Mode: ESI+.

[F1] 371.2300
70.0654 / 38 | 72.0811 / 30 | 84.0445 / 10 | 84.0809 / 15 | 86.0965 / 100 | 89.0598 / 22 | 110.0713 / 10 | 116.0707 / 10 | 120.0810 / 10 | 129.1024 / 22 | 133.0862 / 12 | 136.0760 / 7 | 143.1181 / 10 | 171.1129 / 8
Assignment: Ion formula probably C17H31N4O5+. This ion alone may not settle the call. Estimated probability 0.56. It comes off at 2.0 min.

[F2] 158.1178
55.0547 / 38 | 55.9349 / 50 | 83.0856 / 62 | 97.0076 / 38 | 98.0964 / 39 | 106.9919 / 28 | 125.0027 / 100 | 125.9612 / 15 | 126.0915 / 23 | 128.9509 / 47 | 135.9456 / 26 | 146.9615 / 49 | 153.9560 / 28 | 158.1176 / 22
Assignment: Precursor loses CH4O to 126.0915, C2H4O2 to 98.0964, C2H5NO2 to 83.0856. The ion is C8H16NO2+. A better scan would help confirm this. Much of the strong signal is not assigned to this ion. It comes off at 2.4 min.

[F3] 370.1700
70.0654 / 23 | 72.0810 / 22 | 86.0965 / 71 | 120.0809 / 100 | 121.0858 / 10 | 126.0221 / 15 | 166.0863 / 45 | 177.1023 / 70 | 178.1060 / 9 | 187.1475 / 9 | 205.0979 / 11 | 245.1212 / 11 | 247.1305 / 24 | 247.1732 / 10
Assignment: Ion formula probably C14H28NO10+. The call may need more than this one scan. Estimated probability 0.57. It comes off at 2.8 min.

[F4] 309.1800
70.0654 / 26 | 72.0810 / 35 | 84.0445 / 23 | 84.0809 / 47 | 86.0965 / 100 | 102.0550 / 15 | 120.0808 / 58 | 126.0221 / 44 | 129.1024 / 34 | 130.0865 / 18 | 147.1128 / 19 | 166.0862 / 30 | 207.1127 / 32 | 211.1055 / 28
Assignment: Fragment formulas: 120.0808 C8H10N+, 86.0965 C5H12N+, 84.0809 C5H10N+. Likely formula C16H24N2O4 ([M+H]+, ion C16H25N2O4+). Estimated probability 0.70. It comes off at 1.0 min.

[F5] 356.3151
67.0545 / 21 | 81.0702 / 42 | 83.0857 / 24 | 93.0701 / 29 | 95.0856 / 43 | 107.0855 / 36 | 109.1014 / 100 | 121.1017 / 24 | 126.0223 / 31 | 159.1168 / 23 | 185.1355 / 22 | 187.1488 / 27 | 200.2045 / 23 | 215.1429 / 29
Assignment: Ranked ion formulas (unconfirmed): C21H42NO3+ (72% of fragment height). Top candidate: [M+H]+ of C21H41NO3. If C21H42NO3+: main product ions: 109.1014 C8H13+, 95.0856 C7H11+, 81.0702 C6H9+. It comes off at 3.5 min.

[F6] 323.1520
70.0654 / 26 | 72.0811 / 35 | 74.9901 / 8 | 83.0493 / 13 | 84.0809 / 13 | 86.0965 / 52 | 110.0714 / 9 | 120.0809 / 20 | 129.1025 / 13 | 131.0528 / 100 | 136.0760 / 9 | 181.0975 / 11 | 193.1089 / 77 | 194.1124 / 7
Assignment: By mass alone: 120.0809 C8H10N+, 86.0965 C5H12N+, 84.0809 C5H10N+, 72.0811 C4H10N+, 70.0654 C4H8N+. It comes off at 2.0 min.

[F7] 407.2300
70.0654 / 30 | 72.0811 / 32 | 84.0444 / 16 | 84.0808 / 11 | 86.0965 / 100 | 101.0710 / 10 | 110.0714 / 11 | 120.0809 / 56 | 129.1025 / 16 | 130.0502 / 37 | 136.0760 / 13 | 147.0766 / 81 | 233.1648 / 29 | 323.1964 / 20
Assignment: Fragments: 147.0766 C5H11N2O3+, 120.0809 C8H10N+, 86.0965 C5H12N+. Tentatively Leu-Phe-Gln, CC(C)CC(N)C(=O)NC(Cc1ccccc1)C(=O)NC(CCC(N)=O)C(=O)O or a related isomer (C20H30N4O5, [M+H]+). Estimated probability 0.52. It comes off at 1.7 min.
Structure candidates for C20H30N4O5 [M+H]+, most likely first: Leu-Phe-Gln, CC(C)CC(N)C(=O)NC(Cc1ccccc1)C(=O)NC(CCC(N)=O)C(=O)O: 21% | Ile-Phe-Gln, CCC(C)C(N)C(=O)NC(Cc1ccccc1)C(=O)NC(CCC(N)=O)C(=O)O: 18% | other: 61%

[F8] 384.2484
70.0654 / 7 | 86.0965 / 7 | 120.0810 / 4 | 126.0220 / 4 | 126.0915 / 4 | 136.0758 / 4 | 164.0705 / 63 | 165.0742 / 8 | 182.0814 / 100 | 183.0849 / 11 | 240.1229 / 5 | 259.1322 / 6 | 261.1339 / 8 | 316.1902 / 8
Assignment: By mass alone: 86.0965 C5H12N+, 70.0654 C4H8N+. Ranked ion formulas (unconfirmed): C19H34N3O5+ (97% of fragment height). It comes off at 3.0 min.

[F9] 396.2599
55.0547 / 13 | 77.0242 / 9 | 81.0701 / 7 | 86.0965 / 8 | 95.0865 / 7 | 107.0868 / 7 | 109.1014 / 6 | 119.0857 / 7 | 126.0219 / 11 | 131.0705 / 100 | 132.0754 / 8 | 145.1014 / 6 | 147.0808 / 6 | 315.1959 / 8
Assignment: By mass alone: 145.1014 C11H13+, 119.0857 C9H11+, 109.1014 C8H13+, 95.0865 C7H11+, 86.0965 C5H12N+, 81.0701 C6H9+, 77.0242 C2H5O3+, 55.0547 C4H7+. It comes off at 3.1 min.

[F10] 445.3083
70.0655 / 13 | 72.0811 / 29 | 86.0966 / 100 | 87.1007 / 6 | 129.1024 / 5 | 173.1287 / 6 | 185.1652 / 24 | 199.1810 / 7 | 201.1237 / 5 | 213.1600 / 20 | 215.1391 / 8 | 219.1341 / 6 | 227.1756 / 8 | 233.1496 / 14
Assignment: By mass alone: 86.0966 C5H12N+, 72.0811 C4H10N+, 70.0655 C4H8N+. Ranked ion formulas (unconfirmed): C23H45N2O4S+ (96% of fragment height). It comes off at 2.1 min.

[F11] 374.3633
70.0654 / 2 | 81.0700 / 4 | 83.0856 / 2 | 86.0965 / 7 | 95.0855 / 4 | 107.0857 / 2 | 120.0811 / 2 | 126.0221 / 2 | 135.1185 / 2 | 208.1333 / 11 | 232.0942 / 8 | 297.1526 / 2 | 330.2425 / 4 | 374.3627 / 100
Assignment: By mass alone: 120.0811 C8H10N+, 107.0857 C8H11+, 95.0855 C7H11+, 86.0965 C5H12N+, 83.0856 C6H11+, 81.0700 C6H9+, 70.0654 C4H8N+. It comes off at 3.0 min.

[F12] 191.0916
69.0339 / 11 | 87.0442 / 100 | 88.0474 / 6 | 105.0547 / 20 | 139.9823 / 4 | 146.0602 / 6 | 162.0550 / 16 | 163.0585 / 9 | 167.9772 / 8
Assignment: Main product ions: 105.0547 C4H9O3+, 87.0442 C4H7O2+. Likely formula C8H14O5 ([M+H]+, ion C8H15O5+). Estimated probability 0.76. It comes off at 1.8 min.
Structure candidates for C8H14O5 [M+H]+, most likely first: CC(O)CC(=O)OC(C)CC(=O)O: 15% | other: 85%

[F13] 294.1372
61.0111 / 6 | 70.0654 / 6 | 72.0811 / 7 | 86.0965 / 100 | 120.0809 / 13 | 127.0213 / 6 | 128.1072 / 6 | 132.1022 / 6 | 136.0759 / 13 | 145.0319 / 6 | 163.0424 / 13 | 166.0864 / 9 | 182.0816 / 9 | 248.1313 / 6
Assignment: By mass alone: 120.0809 C8H10N+, 86.0965 C5H12N+, 72.0811 C4H10N+, 70.0654 C4H8N+. Ranked ion formulas (unconfirmed): C12H24NO5S+ (93% of fragment height). Top candidate: [M+H]+ of C12H23NO5S. It comes off at 1.4 min.

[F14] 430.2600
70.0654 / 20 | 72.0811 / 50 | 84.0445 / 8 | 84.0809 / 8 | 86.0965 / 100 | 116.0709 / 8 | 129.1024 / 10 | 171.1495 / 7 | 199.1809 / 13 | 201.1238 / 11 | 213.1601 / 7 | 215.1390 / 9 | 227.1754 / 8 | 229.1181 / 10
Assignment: By mass alone: 116.0709 C5H10NO2+, 86.0965 C5H12N+, 84.0809 C5H10N+, 84.0445 C4H6NO+, 72.0811 C4H10N+, 70.0654 C4H8N+. It comes off at 1.9 min.

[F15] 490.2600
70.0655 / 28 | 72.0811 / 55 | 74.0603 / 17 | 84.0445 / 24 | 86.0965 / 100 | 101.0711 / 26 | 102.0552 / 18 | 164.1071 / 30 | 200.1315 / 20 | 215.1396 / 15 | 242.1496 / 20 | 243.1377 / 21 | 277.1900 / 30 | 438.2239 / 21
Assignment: By mass alone: 102.0552 C4H8NO2+, 101.0711 C4H9N2O+, 86.0965 C5H12N+, 84.0445 C4H6NO+, 74.0603 C3H8NO+, 72.0811 C4H10N+, 70.0655 C4H8N+. It comes off at 1.5 min.

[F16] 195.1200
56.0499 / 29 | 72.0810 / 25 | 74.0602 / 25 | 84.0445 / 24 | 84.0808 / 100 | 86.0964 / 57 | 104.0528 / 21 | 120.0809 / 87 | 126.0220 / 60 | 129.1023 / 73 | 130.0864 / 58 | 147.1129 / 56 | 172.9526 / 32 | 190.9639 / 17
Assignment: By mass alone: 86.0964 C5H12N+, 84.0808 C5H10N+, 84.0445 C4H6NO+, 74.0602 C3H8NO+, 72.0810 C4H10N+. It comes off at 0.5 min.

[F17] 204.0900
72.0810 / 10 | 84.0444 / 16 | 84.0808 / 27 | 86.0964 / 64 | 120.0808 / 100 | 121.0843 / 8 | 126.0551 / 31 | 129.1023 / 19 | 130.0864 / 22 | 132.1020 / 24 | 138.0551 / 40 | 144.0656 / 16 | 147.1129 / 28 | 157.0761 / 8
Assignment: By mass alone: 157.0761 C10H9N2+, 86.0964 C5H12N+, 84.0808 C5H10N+, 84.0444 C4H6NO+, 72.0810 C4H10N+. It comes off at 0.8 min.

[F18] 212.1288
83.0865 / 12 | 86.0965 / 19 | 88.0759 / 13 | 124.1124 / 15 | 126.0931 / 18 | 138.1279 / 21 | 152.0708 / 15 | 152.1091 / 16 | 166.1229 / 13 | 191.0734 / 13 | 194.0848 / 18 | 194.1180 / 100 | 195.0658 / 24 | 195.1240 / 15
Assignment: Precursor loses H2O to 194.1180, CH2O2 to 166.1229, C2H2O3 to 138.1279, C5H7NO3 to 83.0865. Likely formula C11H17NO3 ([M+H]+, ion C11H18NO3+). Estimated probability 0.78. It comes off at 2.6 min.

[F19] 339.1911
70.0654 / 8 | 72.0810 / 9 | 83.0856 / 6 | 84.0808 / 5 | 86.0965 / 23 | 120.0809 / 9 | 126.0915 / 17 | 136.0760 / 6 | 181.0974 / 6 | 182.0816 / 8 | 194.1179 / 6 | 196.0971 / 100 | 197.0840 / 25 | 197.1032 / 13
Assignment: By mass alone: 120.0809 C8H10N+, 86.0965 C5H12N+, 84.0808 C5H10N+, 83.0856 C6H11+, 72.0810 C4H10N+, 70.0654 C4H8N+. It comes off at 2.4 min.

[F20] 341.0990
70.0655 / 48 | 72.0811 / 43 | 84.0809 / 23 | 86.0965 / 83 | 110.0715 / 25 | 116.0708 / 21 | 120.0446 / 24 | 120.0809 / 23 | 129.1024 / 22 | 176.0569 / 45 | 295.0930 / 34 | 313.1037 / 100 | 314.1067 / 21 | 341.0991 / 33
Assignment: Precursor loses CO to 313.1037, CH2O2 to 295.0930. Likely formula C15H12N6O4 ([M+H]+, ion C15H13N6O4+). It comes off at 1.8 min.

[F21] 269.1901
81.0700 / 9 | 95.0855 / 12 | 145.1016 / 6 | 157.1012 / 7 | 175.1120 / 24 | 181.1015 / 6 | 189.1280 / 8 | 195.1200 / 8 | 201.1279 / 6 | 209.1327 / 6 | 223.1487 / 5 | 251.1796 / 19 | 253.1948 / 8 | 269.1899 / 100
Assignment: Precursor loses H2O to 251.1796, C2H6O to 223.1487, C5H8 to 201.1279. By mass alone: 157.1012 C12H13+, 145.1016 C11H13+, 95.0855 C7H11+, 81.0700 C6H9+. It comes off at 3.5 min.

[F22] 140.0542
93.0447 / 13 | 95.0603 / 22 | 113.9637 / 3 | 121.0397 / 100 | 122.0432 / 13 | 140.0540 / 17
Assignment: [M+H]+ of C6H6N2O2; best candidate, uncertain: Urocanic acid, O=C(O)C=Cc1cnc[nH]1. The selected precursor is its M+1 isotope peak. Estimated probability 0.65. It comes off at 0.4 min.

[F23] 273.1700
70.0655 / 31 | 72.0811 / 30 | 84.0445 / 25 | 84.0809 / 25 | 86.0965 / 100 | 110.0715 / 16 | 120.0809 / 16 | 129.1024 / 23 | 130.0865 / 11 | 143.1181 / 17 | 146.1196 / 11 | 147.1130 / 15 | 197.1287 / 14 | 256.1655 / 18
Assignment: By mass alone: 120.0809 C8H10N+, 86.0965 C5H12N+, 84.0809 C5H10N+, 84.0445 C4H6NO+, 72.0811 C4H10N+, 70.0655 C4H8N+. It comes off at 1.9 min.

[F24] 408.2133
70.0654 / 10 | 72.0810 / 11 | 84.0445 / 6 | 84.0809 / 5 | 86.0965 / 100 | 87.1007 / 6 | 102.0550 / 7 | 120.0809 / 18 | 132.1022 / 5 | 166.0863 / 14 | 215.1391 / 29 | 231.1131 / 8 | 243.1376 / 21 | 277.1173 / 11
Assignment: Main product ions: 243.1376 C16H19O2+, 215.1391 C10H19N2O3+, 86.0965 C5H12N+. Tentatively Ile-Glu-Phe, CCC(C)C(N)C(=O)NC(CCC(=O)O)C(=O)NC(Cc1ccccc1)C(=O)O or a related isomer (C20H29N3O6, [M+H]+). Estimated probability 0.52. It comes off at 2.5 min.
Structure candidates for C20H29N3O6 [M+H]+, most likely first: Ile-Glu-Phe, CCC(C)C(N)C(=O)NC(CCC(=O)O)C(=O)NC(Cc1ccccc1)C(=O)O: 34% | Leu-Glu-Phe, CC(C)CC(N)C(=O)NC(CCC(=O)O)C(=O)NC(Cc1ccccc1)C(=O)O: 9% | Glu-Ile-Phe, CCC(C)C(NC(=O)C(N)CCC(=O)O)C(=O)NC(Cc1ccccc1)C(=O)O: 4% | other: 53%

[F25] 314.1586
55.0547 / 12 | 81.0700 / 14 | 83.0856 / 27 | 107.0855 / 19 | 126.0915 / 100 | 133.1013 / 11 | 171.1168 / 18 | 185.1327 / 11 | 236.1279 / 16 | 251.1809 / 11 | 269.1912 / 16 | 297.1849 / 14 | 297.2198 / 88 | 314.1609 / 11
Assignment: By mass alone: 171.1168 C13H15+, 133.1013 C10H13+, 107.0855 C8H11+, 83.0856 C6H11+, 81.0700 C6H9+, 55.0547 C4H7+. It comes off at 2.9 min.

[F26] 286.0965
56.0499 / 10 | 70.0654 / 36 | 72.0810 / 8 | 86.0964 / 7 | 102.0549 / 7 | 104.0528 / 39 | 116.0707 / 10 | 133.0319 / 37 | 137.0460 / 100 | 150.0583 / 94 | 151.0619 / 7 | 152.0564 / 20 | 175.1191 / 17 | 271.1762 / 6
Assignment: By mass alone: 116.0707 C5H10NO2+, 102.0549 C4H8NO2+, 86.0964 C5H12N+, 72.0810 C4H10N+, 70.0654 C4H8N+, 56.0499 C3H6N+. It comes off at 0.4 min.

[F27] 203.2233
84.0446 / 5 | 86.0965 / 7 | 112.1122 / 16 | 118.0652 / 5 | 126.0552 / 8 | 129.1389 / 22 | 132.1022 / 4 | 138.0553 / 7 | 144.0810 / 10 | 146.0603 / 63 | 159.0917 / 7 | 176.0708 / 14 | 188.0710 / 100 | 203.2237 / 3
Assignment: Assigned ions: 129.1389 C7H17N2+, 86.0965 C5H12N+. The ion is C10H27N4+. Much of the strong signal is not assigned to this ion. It comes off at 1.3 min.

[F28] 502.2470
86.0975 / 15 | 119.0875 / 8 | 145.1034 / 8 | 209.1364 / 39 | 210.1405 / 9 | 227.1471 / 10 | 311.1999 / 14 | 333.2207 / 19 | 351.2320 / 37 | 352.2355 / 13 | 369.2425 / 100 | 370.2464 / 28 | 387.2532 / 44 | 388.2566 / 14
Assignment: Likely formula C24H36O8S ([M+NH4]+, ion C24H40NO8S+). It comes off at 3.5 min.

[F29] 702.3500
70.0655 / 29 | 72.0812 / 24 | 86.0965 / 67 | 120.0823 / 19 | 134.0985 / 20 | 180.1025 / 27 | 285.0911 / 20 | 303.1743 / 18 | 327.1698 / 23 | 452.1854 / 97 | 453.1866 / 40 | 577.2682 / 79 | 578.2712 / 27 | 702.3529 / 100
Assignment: Ranked ion formulas (unconfirmed): C41H47F3N3O4+ (100% of fragment height). Top candidate: [M+H]+ of C41H46F3N3O4. If C41H47F3N3O4+: assigned ions: 86.0965 C5H12N+, 70.0655 C4H8N+. It comes off at 3.3 min.

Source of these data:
Organism: Mus musculus
Instrument: Q Exactive
Preparation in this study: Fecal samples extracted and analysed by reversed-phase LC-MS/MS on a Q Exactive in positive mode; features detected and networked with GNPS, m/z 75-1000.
Sample metadata: health: healthy; material: feces; method: RPLC positive mode Q Exactive; genotype: Ldlr knockout; medium: high-fat diet; time: age 10.5 weeks; treatment: air (control)
Dataset: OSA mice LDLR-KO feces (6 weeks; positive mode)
